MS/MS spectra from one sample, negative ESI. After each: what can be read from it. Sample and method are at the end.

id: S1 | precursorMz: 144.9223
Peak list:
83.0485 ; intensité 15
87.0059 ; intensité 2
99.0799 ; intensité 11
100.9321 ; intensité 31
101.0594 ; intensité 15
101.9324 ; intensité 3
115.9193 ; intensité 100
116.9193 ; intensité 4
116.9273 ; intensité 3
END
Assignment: Likely inorganic or metal-containing ion. (p = 0.80). RT 12.6 min. Collision energy 21.5.

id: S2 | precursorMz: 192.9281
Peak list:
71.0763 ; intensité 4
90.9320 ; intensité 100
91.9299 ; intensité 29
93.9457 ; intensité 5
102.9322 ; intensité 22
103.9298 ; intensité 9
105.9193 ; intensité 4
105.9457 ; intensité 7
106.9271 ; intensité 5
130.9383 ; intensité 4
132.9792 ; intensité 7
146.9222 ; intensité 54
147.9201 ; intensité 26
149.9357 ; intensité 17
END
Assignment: Likely inorganic or metal-containing ion. (p = 0.80). RT 12.6 min. Collision energy 21.5.

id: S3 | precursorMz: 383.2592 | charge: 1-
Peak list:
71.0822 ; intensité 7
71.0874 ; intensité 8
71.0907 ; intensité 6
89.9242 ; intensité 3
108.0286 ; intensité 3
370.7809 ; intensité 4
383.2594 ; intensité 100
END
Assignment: Composition C25H35O3-; not identified further. A better scan would help confirm this. RT 12.6 min. Collision energy 21.5.

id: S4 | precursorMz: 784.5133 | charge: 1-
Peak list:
255.2328 ; intensité 30 = C16H31O2-
277.2172 ; intensité 100 = C18H29O2-
279.2327 ; intensité 2
524.2995 ; intensité 6 = C24H47NO9P-
738.4697 ; intensité 4 = C40H69NO9P- loss of C2H6O
784.5126 ; intensité 81 = C42H75NO10P- (precursor)
END
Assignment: Probably PS 36:3, C42H76NO10P, as [M-H]-. (p = 0.85). RT 12.6 min. Collision energy 21.5.

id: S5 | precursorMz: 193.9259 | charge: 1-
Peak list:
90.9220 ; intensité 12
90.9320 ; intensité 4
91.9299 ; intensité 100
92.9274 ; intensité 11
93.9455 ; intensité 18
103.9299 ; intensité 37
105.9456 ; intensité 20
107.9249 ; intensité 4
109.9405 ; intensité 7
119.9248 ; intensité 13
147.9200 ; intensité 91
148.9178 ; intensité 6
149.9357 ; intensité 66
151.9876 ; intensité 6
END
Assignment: Likely inorganic or metal-containing ion. (p = 0.80). RT 12.6 min. Collision energy 21.5.

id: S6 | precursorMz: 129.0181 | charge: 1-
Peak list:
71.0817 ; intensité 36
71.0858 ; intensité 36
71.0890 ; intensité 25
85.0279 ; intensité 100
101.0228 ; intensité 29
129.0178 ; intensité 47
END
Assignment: Likely inorganic or metal-containing ion. A better scan would help confirm this. (p = 0.78) The spectrum may be mixed. RT 12.6 min. Collision energy 21.5.

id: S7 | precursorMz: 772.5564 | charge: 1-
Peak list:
71.0821 ; intensité 14
71.0863 ; intensité 7 = C5H11-
71.0895 ; intensité 5
89.0227 ; intensité 13
101.0227 ; intensité 5
118.0580 ; intensité 4
119.0335 ; intensité 7
186.8672 ; intensité 3
241.2173 ; intensité 28 = C15H29O2-
279.2328 ; intensité 100 = C18H31O2-
293.9008 ; intensité 3
546.4913 ; intensité 17
726.5577 ; intensité 58
769.8285 ; intensité 4
END
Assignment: Ion formula probably C42H78NO11-. A better scan would help confirm this. (p = 0.79). RT 12.6 min. Collision energy 21.5.

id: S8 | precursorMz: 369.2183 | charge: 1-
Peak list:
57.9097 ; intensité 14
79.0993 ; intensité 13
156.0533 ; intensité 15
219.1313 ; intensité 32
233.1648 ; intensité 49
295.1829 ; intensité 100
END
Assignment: Ion formula probably C22H29N2O3-. A better scan would help confirm this. RT 12.6 min. Collision energy 21.5.

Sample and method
Source: Solanum lycopersicum
Acquired on: Thermo Q Exactive Plus Orbitrap
Treatment: control (no waterlogging)
Method: C30 reversed phase, negative mode
Extract: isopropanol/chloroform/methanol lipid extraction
Strain: Moneymaker
Material: roots
Run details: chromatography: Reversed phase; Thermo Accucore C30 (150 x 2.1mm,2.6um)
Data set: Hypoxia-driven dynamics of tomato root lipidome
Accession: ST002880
